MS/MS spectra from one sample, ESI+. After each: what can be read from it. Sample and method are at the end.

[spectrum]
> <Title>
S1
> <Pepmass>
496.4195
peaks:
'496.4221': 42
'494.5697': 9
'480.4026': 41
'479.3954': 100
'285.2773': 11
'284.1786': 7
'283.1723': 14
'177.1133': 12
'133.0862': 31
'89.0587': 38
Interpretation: Tentative composition C26H58NO7+. A better scan would help confirm this. Retention 7.3 min.
Peaks: 479.3954: C26H55O7+ (loss of NH3); 496.4221: C26H58NO7+ (precursor)
Ranked candidates for C26H54O7 [M+NH4]+: 3,6,9,12,15,18-Hexaoxadotriacontan-1-ol, CCCCCCCCCCCCCCOCCOCCOCCOCCOCCOCCO 25%; not listed 75%

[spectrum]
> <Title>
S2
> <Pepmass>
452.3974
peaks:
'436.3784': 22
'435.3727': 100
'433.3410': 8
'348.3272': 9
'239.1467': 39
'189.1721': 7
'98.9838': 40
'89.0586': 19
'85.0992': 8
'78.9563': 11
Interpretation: Tentative composition C24H54NO6+. A better scan would help confirm this. Retention 7.4 min.

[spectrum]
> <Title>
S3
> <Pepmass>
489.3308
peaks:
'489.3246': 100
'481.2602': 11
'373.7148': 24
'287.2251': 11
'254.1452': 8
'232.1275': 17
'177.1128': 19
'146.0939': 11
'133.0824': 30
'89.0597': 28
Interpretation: Small ions: 89.0597 C4H9O2+. Formula: undetermined. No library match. Retention 7.4 min.

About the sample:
Source: Homo sapiens
Mass spectrometer: maXis impact HD
Material: stool (fecal swab)
Method: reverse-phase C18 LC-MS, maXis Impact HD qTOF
Extract: 90% ethanol-water
Project: American Gut Phase 1 - Metabolomics
